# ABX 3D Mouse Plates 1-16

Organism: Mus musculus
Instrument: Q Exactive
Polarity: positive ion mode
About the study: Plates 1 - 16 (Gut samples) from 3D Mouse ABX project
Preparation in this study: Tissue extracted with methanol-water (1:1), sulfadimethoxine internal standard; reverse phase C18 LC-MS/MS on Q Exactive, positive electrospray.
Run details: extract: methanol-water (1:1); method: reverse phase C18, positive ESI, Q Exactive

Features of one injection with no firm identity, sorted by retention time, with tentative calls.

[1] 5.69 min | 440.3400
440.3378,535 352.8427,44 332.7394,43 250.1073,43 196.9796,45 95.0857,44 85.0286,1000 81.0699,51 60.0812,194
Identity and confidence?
Probably CAR 18:2;O, C25H45NO5, as [M+H]+. (p = 0.75).
Annotated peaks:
- 440.3378 precursor
- 95.0857 C7H11+
- 85.0286 C4H5O2+
- 81.0699 C6H9+
- 60.0812 C3H10N+

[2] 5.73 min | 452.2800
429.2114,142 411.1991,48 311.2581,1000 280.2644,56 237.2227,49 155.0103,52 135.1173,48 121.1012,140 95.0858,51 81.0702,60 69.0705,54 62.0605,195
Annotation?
A weak lead: LPE 16:1, C21H42NO7P, [M+H]+. (p = 0.55).
Annotated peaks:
- 311.2581 C19H35O3+
- 280.2644 C18H34NO+
- 237.2227 C16H29O+
- 155.0103 C3H8O5P+
- 135.1173 C10H15+
- 121.1012 C9H13+
- 95.0858 C7H11+
- 81.0702 C6H9+
- 69.0705 C5H9+
- 62.0605 C2H8NO+

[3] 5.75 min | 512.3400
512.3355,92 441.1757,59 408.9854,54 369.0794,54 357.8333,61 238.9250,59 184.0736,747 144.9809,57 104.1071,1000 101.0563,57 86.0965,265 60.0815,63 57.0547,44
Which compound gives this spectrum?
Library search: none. Formula: undetermined. By mass alone: 104.1071 C5H14NO+, 86.0965 C5H12N+, 60.0815 C3H10N+.

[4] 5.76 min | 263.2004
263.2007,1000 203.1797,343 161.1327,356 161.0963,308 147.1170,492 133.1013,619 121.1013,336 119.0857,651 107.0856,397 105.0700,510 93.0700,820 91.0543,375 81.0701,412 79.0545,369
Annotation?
A weak lead: FA 17:3;O, C17H28O3, [M+H-H2O]+. (p = 0.69).
Annotated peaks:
- 263.2007 precursor
- 203.1797 C15H23+ loss of C2H4O2
- 161.1327 C12H17+
- 161.0963 C11H13O+
- 147.1170 C11H15+
- 133.1013 C10H13+
- 121.1013 C9H13+
- 119.0857 C9H11+
- 107.0856 C8H11+
- 105.0700 C8H9+
- 93.0700 C7H9+
- 91.0543 C7H7+
- 81.0701 C6H9+
- 79.0545 C6H7+

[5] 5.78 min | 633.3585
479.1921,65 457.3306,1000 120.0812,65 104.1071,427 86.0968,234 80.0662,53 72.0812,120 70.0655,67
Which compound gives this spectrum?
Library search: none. Candidate ion formulas, none certain: C30H53N2O12+, score 0.11. By mass alone: 120.0812 C8H10N+, 104.1071 C5H14NO+, 86.0968 C5H12N+, 72.0812 C4H10N+, 70.0655 C4H8N+.

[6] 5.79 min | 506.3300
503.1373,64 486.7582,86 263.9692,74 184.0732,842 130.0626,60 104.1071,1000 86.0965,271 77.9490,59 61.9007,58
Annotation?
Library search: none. Candidate ion formulas, none certain: C23H49NNaO9+, score 0.36. By mass alone: 104.1071 C5H14NO+, 86.0965 C5H12N+.

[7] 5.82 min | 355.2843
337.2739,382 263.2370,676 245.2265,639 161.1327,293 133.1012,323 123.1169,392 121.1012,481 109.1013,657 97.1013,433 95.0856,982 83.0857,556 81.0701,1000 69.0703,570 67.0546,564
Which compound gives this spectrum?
C21H39O4+; most likely C21H38O4 as [M+H]+. No structure assigned. (p = 0.97).
Annotated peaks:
- 337.2739 C21H37O3+ loss of H2O
- 263.2370 C18H31O+ loss of C3H8O3
- 245.2265 C18H29+
- 161.1327 C12H17+
- 133.1012 C10H13+
- 123.1169 C9H15+
- 121.1012 C9H13+
- 109.1013 C8H13+
- 97.1013 C7H13+
- 95.0856 C7H11+
- 83.0857 C6H11+
- 81.0701 C6H9+
- 69.0703 C5H9+
- 67.0546 C5H7+

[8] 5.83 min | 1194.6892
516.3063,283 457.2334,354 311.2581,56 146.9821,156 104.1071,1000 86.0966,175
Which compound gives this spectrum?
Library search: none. Formula: undetermined. By mass alone: 104.1071 C5H14NO+, 86.0966 C5H12N+.
